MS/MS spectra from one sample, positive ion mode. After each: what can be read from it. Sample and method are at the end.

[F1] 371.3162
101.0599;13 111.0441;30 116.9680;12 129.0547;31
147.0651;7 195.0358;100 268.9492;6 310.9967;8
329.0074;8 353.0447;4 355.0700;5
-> The ion is C22H43O4+. Much of the strong signal is not assigned to this ion. Elutes at 1883 s.

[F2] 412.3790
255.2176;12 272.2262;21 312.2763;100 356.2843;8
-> Tentative composition C25H50NO3+. A better scan would help confirm this. Much of the strong signal is not assigned to this ion. Elutes at 1904 s.

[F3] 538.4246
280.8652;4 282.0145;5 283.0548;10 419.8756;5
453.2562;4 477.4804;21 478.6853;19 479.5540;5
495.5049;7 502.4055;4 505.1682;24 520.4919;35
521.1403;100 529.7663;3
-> Tentative composition C28H61NO6P+. A better scan would help confirm this. Much of the strong signal is not assigned to this ion. Elutes at 1908 s.

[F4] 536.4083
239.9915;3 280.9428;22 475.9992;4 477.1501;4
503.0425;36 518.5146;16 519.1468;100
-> The ion is C28H59NO6P+. A better scan would help confirm this. Much of the strong signal is not assigned to this ion. Elutes at 1897 s.

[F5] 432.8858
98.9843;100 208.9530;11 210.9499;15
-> Likely inorganic or metal-containing ion. (p = 0.80). Elutes at 1885 s.

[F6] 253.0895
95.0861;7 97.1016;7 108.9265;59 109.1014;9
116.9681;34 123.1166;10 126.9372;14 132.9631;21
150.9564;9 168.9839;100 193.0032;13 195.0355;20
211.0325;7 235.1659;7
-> Fragments with one fitting formula: 123.1166 C9H15+, 109.1014 C8H13+, 97.1016 C7H13+, 95.0861 C7H11+. Elutes at 1904 s.

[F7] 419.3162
110.9933;5 117.0700;57(C9H9+) 119.0861;8(C9H11+) 149.0233;100(C8H5O3+)
167.0352;5 202.7994;5 203.7681;4 270.8891;6
296.9654;5 343.3315;5 360.8398;67 398.7840;5
-> C26H43O4+; most likely C26H42O4 as [M+H]+. No structure assigned. A better scan would help confirm this. (p = 0.79). Elutes at 1887 s.
Structure candidates for C26H42O4 [M+H]+, most likely first: Diisononyl phthalate, CC(C)CCCCCCOC(=O)c1ccccc1C(=O)OCCCCCCC(C)C 13% | Octyl decyl phthalate, CCCCCCCCCCOC(=O)c1ccccc1C(=O)OCCCCCCCC 3% | other 84%

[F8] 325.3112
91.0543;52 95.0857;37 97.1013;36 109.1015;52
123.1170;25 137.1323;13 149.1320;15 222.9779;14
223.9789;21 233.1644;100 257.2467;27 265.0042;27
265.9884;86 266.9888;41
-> Fragments with one fitting formula: 137.1323 C10H17+, 123.1170 C9H15+, 109.1015 C8H13+, 97.1013 C7H13+, 95.0857 C7H11+, 91.0543 C7H7+. Possible markers: 91.0543 (benzyl or tropylium). Elutes at 1909 s.

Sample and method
Source: Homo sapiens
Acquired on: LTQ Orbitrap Velos
Run details: method: lipidomics LC-MS/MS, positive mode, C18 column, LTQ Orbitrap Velos; extract: MPLEx chloroform/methanol, organic phase (lipids); strain: Calu-3; material: cultured lung cells, lipid extract; treatment: mock infection; time: 36 h
Title: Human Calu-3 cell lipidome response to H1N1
